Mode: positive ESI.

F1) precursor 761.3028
strong (>30%): 299.1397 [C17H19N2O3+] 475.1721
medium (5-30%): 97.0647 [C6H9O+] 185.1246 211.1230 [C14H15N2+] 225.1077 [C7H17N2O6+] 227.1183 [C14H15N2O+] 240.1289 241.1338 [C15H17N2O+] 243.1436 255.1149 [C15H15N2O2+] 257.1300 [C15H17N2O2+] 271.1458 [C16H19N2O2+] 300.1410 301.1544 [C17H21N2O3+] 377.3045 431.1661 457.1610 459.2851 476.1740 759.4362 761.2953
Call: Likely formula C39H44N4O12 ([M+H]+, ion C39H45N4O12+). Class: Tetrapyrroles and derivatives. RT = 255 s.
Structure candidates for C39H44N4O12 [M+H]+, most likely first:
- Bilirubin glucuronide, C=CC1=C(C)C(=Cc2[nH]c(Cc3[nH]c(C=C4NC(=O)C(C)=C4C=C)c(C)c3CCC(=O)O)c(CCC(=O)OC3OC(C(=O)O)C(O)C(O)C3O)c2C)NC1=O 30%
- mono(glucosyluronic acid)bilirubin, C=CC1=C(C)C(=Cc2[nH]c(Cc3[nH]c(C=C4NC(=O)C(C)=C4C=C)c(C)c3CCC(=O)OC3OC(C(=O)O)C(O)C(O)C3O)c(CCC(=O)O)c2C)NC1=O 15%
- C=CC1=C(C)C(=Cc2[nH]c(Cc3[nH]c(C=C4NC(=O)C(C)=C4C=C)c(C)c3CCC(=O)O)c(CCC(=O)OC3C(O)OC(C(=O)O)C(O)C3O)c2C)NC1=O 4%
- C=CC1=C(C)C(=Cc2[nH]c(Cc3[nH]c(C=C4NC(=O)C(C)=C4C=C)c(C)c3CCC(=O)OC3C(O)C(O)OC(C(=O)O)C3O)c(CCC(=O)O)c2C)NC1=O 4%
- something else 47%

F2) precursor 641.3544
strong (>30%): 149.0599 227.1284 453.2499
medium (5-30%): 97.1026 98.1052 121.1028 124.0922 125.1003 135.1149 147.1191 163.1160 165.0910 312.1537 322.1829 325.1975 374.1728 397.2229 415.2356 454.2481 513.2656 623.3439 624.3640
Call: Losses from the precursor: H2O to 623.3439. Small ions: 97.1026 C7H13+. RT = 291 s

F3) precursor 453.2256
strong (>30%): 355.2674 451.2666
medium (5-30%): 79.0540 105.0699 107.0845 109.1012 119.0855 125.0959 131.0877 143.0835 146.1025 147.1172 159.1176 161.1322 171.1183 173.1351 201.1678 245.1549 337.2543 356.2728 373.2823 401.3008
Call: Small ions: 171.1183 C13H15+, 159.1176 C12H15+, 147.1172 C11H15+, 119.0855 C9H11+, 109.1012 C8H13+, 105.0699 C8H9+, 79.0540 C6H7+. RT = 208 s

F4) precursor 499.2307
strong (>30%): 261.1123 497.2015
medium (5-30%): 262.1184 437.1791
weak (<5%): 79.0550 91.0542 115.0553 [C9H7+] 117.0732 125.0948 141.1304 147.1173 149.0581 165.0839 176.1174 183.1069 197.0115 223.0887 223.1362 399.3261 400.3305 438.1855 496.3303
Call: Best ion formula, uncertain: C26H36NaO8+. RT = 216 s

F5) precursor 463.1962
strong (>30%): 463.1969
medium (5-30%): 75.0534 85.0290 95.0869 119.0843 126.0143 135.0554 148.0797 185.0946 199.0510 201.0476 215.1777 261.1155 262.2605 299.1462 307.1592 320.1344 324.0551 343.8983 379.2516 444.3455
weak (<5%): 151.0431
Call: Small ions: 95.0869 C7H11+, 85.0290 C4H5O2+. RT = 246 s

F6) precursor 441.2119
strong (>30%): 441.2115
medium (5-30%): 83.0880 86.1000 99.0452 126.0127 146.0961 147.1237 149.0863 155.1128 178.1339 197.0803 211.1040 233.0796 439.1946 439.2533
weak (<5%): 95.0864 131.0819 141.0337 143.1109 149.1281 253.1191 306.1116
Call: Best ion formula, uncertain: C20H34NaO9+. Another ion of the same compound would help confirm this. RT = 205 s

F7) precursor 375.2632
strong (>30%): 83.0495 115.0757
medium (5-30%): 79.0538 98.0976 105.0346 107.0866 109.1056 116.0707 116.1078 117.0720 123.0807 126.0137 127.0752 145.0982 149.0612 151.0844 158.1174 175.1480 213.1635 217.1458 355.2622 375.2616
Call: Small ions: 116.1078 C6H14NO+, 116.0707 C5H10NO2+, 107.0866 C8H11+, 98.0976 C6H12N+, 79.0538 C6H7+. Candidate ion formulas, none certain: C22H35N2O3+ (score 0.13, explains 83%). RT = 204 s

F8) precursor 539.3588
strong (>30%): 357.2817 [C24H37O2+]
medium (5-30%): 81.0714 95.0859 [C7H11+] 105.0711 [C8H9+] 109.1001 117.0708 [C9H9+] 121.1013 [C9H13+] 135.1182 [C10H15+] 175.1480 [C13H19+] 202.1681 339.2733 358.2859
weak (<5%): 133.0991 147.1175 [C11H15+] 161.1328 [C12H17+] 162.1364 173.1329 [C13H17+] 175.1023 215.1856 229.1586 [C16H21O+] 234.1012 247.1716 [C16H23O2+]
Call: Best ion formula, uncertain: C30H51O8+. RT = 257 s

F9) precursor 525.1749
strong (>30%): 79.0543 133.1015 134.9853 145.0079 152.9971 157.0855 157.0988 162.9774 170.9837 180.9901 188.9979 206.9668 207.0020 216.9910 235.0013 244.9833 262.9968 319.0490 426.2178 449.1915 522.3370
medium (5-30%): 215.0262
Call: The ion is C26H30NaO10+. Another ion of the same compound would help confirm this. RT = 294 s

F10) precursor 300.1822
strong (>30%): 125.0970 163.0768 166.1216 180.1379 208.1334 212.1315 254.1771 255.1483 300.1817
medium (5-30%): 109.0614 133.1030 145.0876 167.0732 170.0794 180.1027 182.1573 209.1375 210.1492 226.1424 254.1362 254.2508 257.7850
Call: Best ion formula, uncertain: C15H26NO5+. RT = 226 s

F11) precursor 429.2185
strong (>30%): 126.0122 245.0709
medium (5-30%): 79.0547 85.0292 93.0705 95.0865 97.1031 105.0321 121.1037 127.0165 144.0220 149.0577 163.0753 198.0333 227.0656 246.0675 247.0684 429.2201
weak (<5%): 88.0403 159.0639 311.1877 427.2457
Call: Small ions: 95.0865 C7H11+, 93.0705 C7H9+, 85.0292 C4H5O2+, 79.0547 C6H7+. RT = 230 s

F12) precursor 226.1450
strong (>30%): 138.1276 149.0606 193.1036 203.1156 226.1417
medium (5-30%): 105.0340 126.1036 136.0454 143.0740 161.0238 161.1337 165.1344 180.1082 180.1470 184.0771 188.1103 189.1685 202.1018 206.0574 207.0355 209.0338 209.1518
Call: Best ion formula, uncertain: C12H20NO3+. Much of the strong signal is not assigned to this ion. RT = 225 s

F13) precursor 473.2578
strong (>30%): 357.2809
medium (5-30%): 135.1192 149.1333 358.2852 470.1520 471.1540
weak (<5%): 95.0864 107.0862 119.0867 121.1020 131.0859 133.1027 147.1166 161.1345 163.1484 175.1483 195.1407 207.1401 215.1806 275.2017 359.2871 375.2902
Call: The ion is C24H41O7S+. This scan alone may not settle the call. RT = 231 s

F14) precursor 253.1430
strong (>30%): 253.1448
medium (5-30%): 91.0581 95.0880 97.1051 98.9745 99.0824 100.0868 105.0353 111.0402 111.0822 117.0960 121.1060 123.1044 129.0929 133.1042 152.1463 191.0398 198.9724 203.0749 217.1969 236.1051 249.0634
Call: Small ions: 100.0868 C4H10N3+. RT = 298 s

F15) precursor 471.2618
strong (>30%): 227.1298 [C12H19O4+] 357.2822
medium (5-30%): 95.0863 [C7H11+] 105.0688 107.0859 [C8H11+] 109.1029 121.1018 [C9H13+] 125.0962 [C8H13O+] 126.0114 135.1180 [C10H15+] 145.1010 [C11H13+] 163.1118 [C11H15O+] 209.1192 [C12H17O3+] 227.0595 233.0795 245.1385 [C12H21O5+] 261.1041 283.1562 [C15H23O5+] 284.1605 453.2477 [C24H37O8+ loss of H2O] 454.2520 469.1572
Call: Best ion formula, uncertain: C24H39O9+. This scan alone may not settle the call. RT = 239 s

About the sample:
Species: Homo sapiens
MS platform: maXis
Run details: extract: 90% EtOH; clinical group: vaginal birth; treatment: antibiotic use within <1 week; material: stool
Data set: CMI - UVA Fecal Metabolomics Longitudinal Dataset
